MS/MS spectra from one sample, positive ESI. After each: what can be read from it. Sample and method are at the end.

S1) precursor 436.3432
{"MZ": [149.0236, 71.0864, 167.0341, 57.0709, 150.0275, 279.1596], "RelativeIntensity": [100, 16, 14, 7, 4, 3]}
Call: C26H46NO4+; most likely C26H42O4 as [M+NH4]+. No structure assigned. Likely class: Benzene and substituted derivatives. Estimated probability 0.93. Eluted at 281 s.
Chance of each structure for C26H42O4 [M+NH4]+: Dinonyl phthalate, CCCCCCCCCOC(=O)c1ccccc1C(=O)OCCCCCCCCC 11% | Octyl decyl phthalate, CCCCCCCCCCOC(=O)c1ccccc1C(=O)OCCCCCCCC 5% | 1-O-heptyl 2-O-undecyl benzene-1,2-dicarboxylate, CCCCCCCCCCCOC(=O)c1ccccc1C(=O)OCCCCCCC 4% | bis(2-ethylheptyl) benzene-1,2-dicarboxylate, CCCCCC(CC)COC(=O)c1ccccc1C(=O)OCC(CC)CCCCC 3% | something else 77%
Assigned peaks: 57.0709 C4H9+ | 71.0864 C5H11+ | 149.0236 C8H5O3+ | 167.0341 C8H7O4+

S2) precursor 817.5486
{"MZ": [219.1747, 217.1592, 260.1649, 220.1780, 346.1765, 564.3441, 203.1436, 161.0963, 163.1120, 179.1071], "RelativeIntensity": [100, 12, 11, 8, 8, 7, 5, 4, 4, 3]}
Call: C48H73N4O7+; most likely C48H69N3O7 as [M+NH4]+. No structure assigned. Likely class: Benzene and substituted derivatives. Estimated probability 0.77. Eluted at 281 s.
Chance of each structure for C48H69N3O7 [M+NH4]+: CC(C)(C)c1cc(Cn2c(=O)n(Cc3cc(C(C)(C)C)c(O)c(C(C)(C)C)c3)c(=O)n(Cc3cc(C(C)(C)C)c(O)c(C(C)(C)CO)c3)c2=O)cc(C(C)(C)C)c1O (in silico) 6% | CC(C)(C)c1cc(Cn2c(=O)n(Cc3cc(C(C)(C)C)c(O)c(C(C)(C)C)c3)c(=O)n(C(O)c3cc(C(C)(C)C)c(O)c(C(C)(C)C)c3)c2=O)cc(C(C)(C)C)c1O (in silico) 6% | something else 88%
Assigned peaks: 203.1436 C14H19O+ | 217.1592 C15H21O+ | 219.1747 C15H23O+ | 260.1649 C16H22NO2+ | 346.1765 C18H24N3O4+ | 564.3441 C33H46N3O5+

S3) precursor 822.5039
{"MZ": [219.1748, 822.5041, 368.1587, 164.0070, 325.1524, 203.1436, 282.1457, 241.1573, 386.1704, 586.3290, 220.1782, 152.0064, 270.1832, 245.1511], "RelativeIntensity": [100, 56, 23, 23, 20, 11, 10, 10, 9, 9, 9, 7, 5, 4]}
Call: C48H69N3NaO7+; most likely C48H69N3O7 as [M+Na]+. No structure assigned. Estimated probability 0.82. Eluted at 282 s.
Chance of each structure for C48H69N3O7 [M+Na]+: CC(C)(C)c1cc(Cn2c(=O)n(Cc3cc(C(C)(C)C)c(O)c(C(C)(C)C)c3)c(=O)n(Cc3cc(C(C)(C)C)c(O)c(C(C)(C)CO)c3)c2=O)cc(C(C)(C)C)c1O (in silico) 7% | CC(C)(C)c1cc(Cn2c(=O)n(Cc3cc(C(C)(C)C)c(O)c(C(C)(C)C)c3)c(=O)n(C(O)c3cc(C(C)(C)C)c(O)c(C(C)(C)C)c3)c2=O)cc(C(C)(C)C)c1O (in silico) 4% | CC(C)(C)c1cc(Cn2c(=O)n(Cc3cc(C(C)(C)C)c(O)c(C(C)(C)C)c3)c(=O)n(Cc3cc(C(C)(C)C)c(O)c(C(C)(C)C)c3O)c2=O)cc(C(C)(C)C)c1O (in silico) 4% | something else 85%
Assigned peaks: 152.0064 C3H3N3NaO3+ | 164.0070 C4H3N3NaO3+ | 203.1436 C14H19O+ | 219.1748 C15H23O+ | 241.1573 C15H22NaO+ | 245.1511 C11H21N2O4+ | 282.1457 C13H20N3O4+ | 325.1524 C16H23NO6+• | 368.1587 C18H23N3NaO4+ | 386.1704 C18H25N3NaO5+ | 822.5041 precursor

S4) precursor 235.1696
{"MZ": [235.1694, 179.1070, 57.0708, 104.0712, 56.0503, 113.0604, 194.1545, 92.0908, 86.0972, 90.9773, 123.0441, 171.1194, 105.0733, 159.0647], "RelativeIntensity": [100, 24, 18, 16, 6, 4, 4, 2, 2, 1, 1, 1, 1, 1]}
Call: C15H23O2+; most likely C15H22O2 as [M+H]+. No structure assigned. Estimated probability 0.83. Eluted at 282 s.
Chance of each structure for C15H22O2 [M+H]+: 3,5-Ditert-butyl-4-hydroxybenzaldehyde, CC(C)(C)c1cc(C=O)cc(C(C)(C)C)c1O 23% | Petasol, C=C(C)C1CC2(C)C(=CC1=O)CCC(O)C2C 20% | 3,5-Di-tert-butylsalicylaldehyde, CC(C)(C)c1cc(C=O)c(O)c(C(C)(C)C)c1 5% | something else 52%
Assigned peaks: 57.0708 C4H9+ (loss of C11H14O2) | 113.0604 C6H9O2+ (loss of C9H14) | 123.0441 C7H7O2+ (loss of C8H16) | 179.1070 C11H15O2+ (loss of C4H8) | 235.1694 precursor

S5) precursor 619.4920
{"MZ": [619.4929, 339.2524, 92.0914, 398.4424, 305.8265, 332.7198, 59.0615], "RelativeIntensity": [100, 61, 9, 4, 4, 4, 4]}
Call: Ion formula probably C36H68NaO6+. This ion alone may not settle the call. Estimated probability 0.85. Eluted at 282 s.
Assigned peaks: 339.2524 C18H36NaO4+ | 619.4929 precursor

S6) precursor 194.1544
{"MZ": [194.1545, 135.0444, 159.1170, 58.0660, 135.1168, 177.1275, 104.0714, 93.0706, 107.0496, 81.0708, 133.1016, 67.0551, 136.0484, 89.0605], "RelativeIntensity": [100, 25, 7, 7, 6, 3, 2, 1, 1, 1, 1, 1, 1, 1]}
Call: C12H20NO+; most likely C12H19NO as [M+H]+. No structure assigned. Eluted at 284 s.

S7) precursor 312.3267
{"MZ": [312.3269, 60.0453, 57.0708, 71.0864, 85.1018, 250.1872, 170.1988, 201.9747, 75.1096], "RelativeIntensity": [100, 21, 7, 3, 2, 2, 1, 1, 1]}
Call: [M+H]+ of C20H41NO; a weak lead is N-octadecylacetamide, CCCCCCCCCCCCCCCCCCNC(C)=O or something close to it. Estimated probability 0.68. Eluted at 285 s.
Chance of each structure for C20H41NO [M+H]+: N-octadecylacetamide, CCCCCCCCCCCCCCCCCCNC(C)=O 68% | something else 32%
Assigned peaks: 57.0708 C4H9+ | 60.0453 C2H6NO+ | 71.0864 C5H11+ | 85.1018 C6H13+ | 312.3269 precursor

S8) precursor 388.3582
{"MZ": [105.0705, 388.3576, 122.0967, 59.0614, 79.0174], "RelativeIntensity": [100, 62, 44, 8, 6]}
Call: [M+H]+ of C26H45NO; a weak lead is N-(2-phenylethyl)octadecanamide, CCCCCCCCCCCCCCCCCC(=O)NCCc1ccccc1 or something close to it. This structure is predicted, not taken from a compound database. Likely class: Fatty Acyls. Estimated probability 0.67. Eluted at 286 s.
Chance of each structure for C26H45NO [M+H]+: N-(2-phenylethyl)octadecanamide, CCCCCCCCCCCCCCCCCC(=O)NCCc1ccccc1 (in silico) 67% | something else 33%
Assigned peaks: 79.0174 C5H3O+ | 105.0705 C8H9+ | 122.0967 C8H12N+ | 388.3576 precursor

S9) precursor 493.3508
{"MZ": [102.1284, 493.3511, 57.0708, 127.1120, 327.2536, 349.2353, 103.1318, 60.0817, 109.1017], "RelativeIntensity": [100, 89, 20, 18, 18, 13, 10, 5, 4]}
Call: The ion is C27H50NaO6+. Eluted at 289 s.

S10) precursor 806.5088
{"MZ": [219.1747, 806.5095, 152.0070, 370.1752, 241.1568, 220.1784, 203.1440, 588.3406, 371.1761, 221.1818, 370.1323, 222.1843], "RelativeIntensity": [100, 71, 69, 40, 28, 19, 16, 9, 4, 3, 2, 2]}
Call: [M+Na]+ of C48H69N3O6; best candidate, uncertain: Irganox 3114, CC(C)(C)c1cc(Cn2c(=O)n(Cc3cc(C(C)(C)C)c(O)c(C(C)(C)C)c3)c(=O)n(Cc3cc(C(C)(C)C)c(O)c(C(C)(C)C)c3)c2=O)cc(C(C)(C)C)c1O. Likely class: Benzene and substituted derivatives. Estimated probability 0.69. Eluted at 289 s.
Chance of each structure for C48H69N3O6 [M+Na]+: Irganox 3114, CC(C)(C)c1cc(Cn2c(=O)n(Cc3cc(C(C)(C)C)c(O)c(C(C)(C)C)c3)c(=O)n(Cc3cc(C(C)(C)C)c(O)c(C(C)(C)C)c3)c2=O)cc(C(C)(C)C)c1O 69% | something else 31%
Assigned peaks: 152.0070 C3H3N3NaO3+ | 203.1440 C14H19O+ | 219.1747 C15H23O+ | 241.1568 C15H22NaO+ | 370.1752 C18H25N3NaO4+ | 806.5095 precursor

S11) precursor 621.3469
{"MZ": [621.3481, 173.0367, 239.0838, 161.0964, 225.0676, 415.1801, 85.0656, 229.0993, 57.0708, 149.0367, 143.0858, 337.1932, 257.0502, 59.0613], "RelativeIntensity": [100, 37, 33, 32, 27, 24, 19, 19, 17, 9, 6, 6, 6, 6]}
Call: Low-mass fragments fit 161.0964 C11H13O+, 143.0858 C11H11+, 85.0656 C5H9O+. Eluted at 294 s.

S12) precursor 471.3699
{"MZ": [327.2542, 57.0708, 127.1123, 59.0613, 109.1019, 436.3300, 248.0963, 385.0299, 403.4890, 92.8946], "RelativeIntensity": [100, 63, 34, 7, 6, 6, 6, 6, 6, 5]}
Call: Ion formula probably C27H51O6+. Eluted at 295 s.
Assigned peaks: 57.0708 C4H9+ | 109.1019 C8H13+ | 127.1123 C8H15O+ | 327.2542 C19H35O4+ (loss of C8H16O2)

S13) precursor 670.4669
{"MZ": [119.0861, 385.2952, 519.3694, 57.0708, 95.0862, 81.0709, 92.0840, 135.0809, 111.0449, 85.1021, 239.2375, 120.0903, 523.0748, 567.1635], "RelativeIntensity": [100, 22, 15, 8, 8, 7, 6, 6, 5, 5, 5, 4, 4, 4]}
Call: C40H64NO7+; most likely C40H60O7 as [M+NH4]+. No structure assigned. Estimated probability 0.77. Eluted at 295 s.
Assigned peaks: 57.0708 C4H9+ | 81.0709 C6H9+ | 85.1021 C6H13+ | 95.0862 C7H11+ | 111.0449 C6H7O2+ | 119.0861 C9H11+ | 135.0809 C9H11O+ | 239.2375 C16H31O+ | 385.2952 C22H41O5+ | 519.3694 C31H51O6+ (loss of C9H13NO)

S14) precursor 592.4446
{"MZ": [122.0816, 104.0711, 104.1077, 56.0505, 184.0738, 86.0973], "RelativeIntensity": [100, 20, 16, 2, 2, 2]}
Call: Low-mass fragments fit 122.0816 C4H12NO3+, 104.1077 C5H14NO+, 104.0711 C4H10NO2+. Eluted at 295 s.

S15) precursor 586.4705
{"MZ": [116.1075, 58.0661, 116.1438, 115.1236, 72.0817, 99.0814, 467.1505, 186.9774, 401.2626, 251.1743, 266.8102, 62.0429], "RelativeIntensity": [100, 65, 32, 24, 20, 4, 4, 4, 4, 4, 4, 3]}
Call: Low-mass fragments fit 116.1438 C7H18N+, 116.1075 C6H14NO+, 115.1236 C6H15N2+. Eluted at 296 s.

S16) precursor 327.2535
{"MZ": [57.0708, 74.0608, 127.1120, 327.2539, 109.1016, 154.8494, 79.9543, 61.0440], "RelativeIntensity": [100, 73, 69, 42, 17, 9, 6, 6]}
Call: Ion formula probably C19H35O4+. A better scan would help confirm this. Estimated probability 0.90. Eluted at 299 s.
Assigned peaks: 57.0708 C4H9+ | 109.1016 C8H13+ | 127.1120 C8H15O+ | 327.2539 precursor

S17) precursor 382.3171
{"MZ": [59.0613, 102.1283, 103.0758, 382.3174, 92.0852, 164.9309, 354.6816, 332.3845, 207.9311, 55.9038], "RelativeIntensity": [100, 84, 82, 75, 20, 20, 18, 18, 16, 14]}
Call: Low-mass fragments fit 103.0758 C5H11O2+, 102.1283 C6H16N+. Eluted at 303 s.

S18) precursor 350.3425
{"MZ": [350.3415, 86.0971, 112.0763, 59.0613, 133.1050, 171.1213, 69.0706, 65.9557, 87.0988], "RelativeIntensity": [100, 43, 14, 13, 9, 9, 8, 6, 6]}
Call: C23H44NO+; most likely C23H43NO as [M+H]+. No structure assigned. Likely class: Piperidines. Estimated probability 0.90. Eluted at 304 s.
Assigned peaks: 69.0706 C5H9+ | 86.0971 C5H12N+ | 112.0763 C6H10NO+ | 350.3415 precursor

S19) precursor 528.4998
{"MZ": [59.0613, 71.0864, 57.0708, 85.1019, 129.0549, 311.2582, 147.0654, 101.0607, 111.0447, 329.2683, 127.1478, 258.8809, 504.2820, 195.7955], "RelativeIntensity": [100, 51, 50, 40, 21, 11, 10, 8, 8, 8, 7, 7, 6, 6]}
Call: C32H66NO4+; most likely C32H62O4 as [M+NH4]+. No structure assigned. Likely class: Fatty Acyls. Estimated probability 0.91. Eluted at 313 s.
Chance of each structure for C32H62O4 [M+NH4]+: bis(11-methyldodecyl) hexanedioate, CC(C)CCCCCCCCCCOC(=O)CCCCC(=O)OCCCCCCCCCCC(C)C 16% | ditridecyl hexanedioate, CCCCCCCCCCCCCOC(=O)CCCCC(=O)OCCCCCCCCCCCCC 12% | something else 72%
Assigned peaks: 57.0708 C4H9+ | 71.0864 C5H11+ | 85.1019 C6H13+ | 101.0607 C5H9O2+ | 111.0447 C6H7O2+ | 127.1478 C9H19+ | 129.0549 C6H9O3+ | 147.0654 C6H11O4+

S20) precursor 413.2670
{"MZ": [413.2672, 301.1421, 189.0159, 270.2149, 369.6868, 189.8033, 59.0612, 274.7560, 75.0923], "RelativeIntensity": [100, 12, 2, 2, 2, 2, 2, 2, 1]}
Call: [M+Na]+ of C24H38O4; a weak lead is Dioctyl Phthalate, CCCCCCCCOC(=O)c1ccccc1C(=O)OCCCCCCCC or something close to it. Likely class: Benzene and substituted derivatives. Estimated probability 0.56. Eluted at 314 s.
Chance of each structure for C24H38O4 [M+Na]+: Dioctyl Phthalate, CCCCCCCCOC(=O)c1ccccc1C(=O)OCCCCCCCC 56% | Diisooctyl phthalate, CC(C)CCCCCOC(=O)c1ccccc1C(=O)OCCCCCC(C)C 14% | CCCCCCC(C)OC(=O)c1ccccc1C(=O)OC(C)CCCCCC 4% | something else 26%
Assigned peaks: 189.0159 C8H6NaO4+ | 301.1421 C16H22NaO4+ (loss of C8H16) | 413.2672 precursor

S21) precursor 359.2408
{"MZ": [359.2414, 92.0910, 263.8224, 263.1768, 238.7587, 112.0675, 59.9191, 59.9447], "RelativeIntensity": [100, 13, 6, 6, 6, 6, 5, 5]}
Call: The ion is C17H36NaO6+. This ion alone may not settle the call. Eluted at 315 s.

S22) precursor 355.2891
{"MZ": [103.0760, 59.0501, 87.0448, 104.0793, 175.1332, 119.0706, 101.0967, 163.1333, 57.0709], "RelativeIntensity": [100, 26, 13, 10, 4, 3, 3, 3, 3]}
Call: C17H40NO6+; most likely C17H36O6 as [M+NH4]+. No structure assigned. The selected precursor is its M+1 isotope peak. Estimated probability 0.79. Eluted at 322 s.

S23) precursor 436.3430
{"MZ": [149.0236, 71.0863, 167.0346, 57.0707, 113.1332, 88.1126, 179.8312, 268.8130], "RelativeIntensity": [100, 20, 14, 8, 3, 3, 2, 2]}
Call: C26H46NO4+; most likely C26H42O4 as [M+NH4]+. No structure assigned. Likely class: Benzene and substituted derivatives. Estimated probability 0.93. Eluted at 327 s.
Chance of each structure for C26H42O4 [M+NH4]+: Dinonyl phthalate, CCCCCCCCCOC(=O)c1ccccc1C(=O)OCCCCCCCCC 11% | Octyl decyl phthalate, CCCCCCCCCCOC(=O)c1ccccc1C(=O)OCCCCCCCC 5% | 1-O-heptyl 2-O-undecyl benzene-1,2-dicarboxylate, CCCCCCCCCCCOC(=O)c1ccccc1C(=O)OCCCCCCC 4% | bis(2-ethylheptyl) benzene-1,2-dicarboxylate, CCCCCC(CC)COC(=O)c1ccccc1C(=O)OCC(CC)CCCCC 3% | something else 77%
Assigned peaks: 57.0707 C4H9+ | 71.0863 C5H11+ | 149.0236 C8H5O3+ | 167.0346 C8H7O4+

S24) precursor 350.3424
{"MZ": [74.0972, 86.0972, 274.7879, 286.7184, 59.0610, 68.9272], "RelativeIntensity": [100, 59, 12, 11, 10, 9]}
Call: Ion formula probably C23H44NO+. Estimated probability 0.77. Eluted at 333 s.
Assigned peaks: 74.0972 C4H12N+ | 86.0972 C5H12N+

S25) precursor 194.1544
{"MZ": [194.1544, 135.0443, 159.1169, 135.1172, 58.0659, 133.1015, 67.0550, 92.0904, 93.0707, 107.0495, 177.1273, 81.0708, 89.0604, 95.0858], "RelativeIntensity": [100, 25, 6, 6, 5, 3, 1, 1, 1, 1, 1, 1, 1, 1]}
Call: C12H20NO+; most likely C12H19NO as [M+H]+. No structure assigned. Eluted at 337 s.

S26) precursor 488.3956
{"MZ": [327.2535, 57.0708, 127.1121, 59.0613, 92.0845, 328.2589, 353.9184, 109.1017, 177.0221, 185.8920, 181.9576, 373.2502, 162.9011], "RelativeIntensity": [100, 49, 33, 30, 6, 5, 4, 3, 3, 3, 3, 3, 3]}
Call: Ion formula probably C27H54NO6+. Eluted at 343 s.
Assigned peaks: 57.0708 C4H9+ | 127.1121 C8H15O+ | 327.2535 C19H35O4+ (loss of C8H19NO2)

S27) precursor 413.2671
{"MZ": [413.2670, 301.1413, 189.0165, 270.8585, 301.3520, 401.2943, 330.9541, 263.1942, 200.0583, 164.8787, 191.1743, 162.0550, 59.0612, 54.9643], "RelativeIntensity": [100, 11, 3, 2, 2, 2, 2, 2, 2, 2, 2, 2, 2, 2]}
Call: [M+Na]+ of C24H38O4; a weak lead is Diisooctyl phthalate, CC(C)CCCCCOC(=O)c1ccccc1C(=O)OCCCCCC(C)C or something close to it. Eluted at 349 s.

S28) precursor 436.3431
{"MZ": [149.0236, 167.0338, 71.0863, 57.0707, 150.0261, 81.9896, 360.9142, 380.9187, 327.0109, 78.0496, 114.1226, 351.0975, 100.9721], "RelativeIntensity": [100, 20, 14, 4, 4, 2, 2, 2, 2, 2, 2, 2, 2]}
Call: C26H46NO4+; most likely C26H42O4 as [M+NH4]+. No structure assigned. Likely class: Benzene and substituted derivatives. A better scan would help confirm this. Estimated probability 0.90. Eluted at 361 s.
Assigned peaks: 57.0707 C4H9+ | 71.0863 C5H11+ | 149.0236 C8H5O3+ | 167.0338 C8H7O4+

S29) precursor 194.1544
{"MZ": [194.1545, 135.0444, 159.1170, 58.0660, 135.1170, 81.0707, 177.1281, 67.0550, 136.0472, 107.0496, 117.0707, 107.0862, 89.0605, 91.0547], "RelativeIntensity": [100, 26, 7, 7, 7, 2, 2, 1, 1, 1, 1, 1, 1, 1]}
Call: C12H20NO+; most likely C12H19NO as [M+H]+. No structure assigned. Eluted at 363 s.

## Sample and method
Organism or sample type: Homo sapiens
Preparation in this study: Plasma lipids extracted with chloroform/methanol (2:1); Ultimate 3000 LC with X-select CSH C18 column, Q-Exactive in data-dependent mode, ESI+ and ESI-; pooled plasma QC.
Extract: chloroform/methanol (2:1)
Method: positive mode (ESI+)
Material: plasma
Study: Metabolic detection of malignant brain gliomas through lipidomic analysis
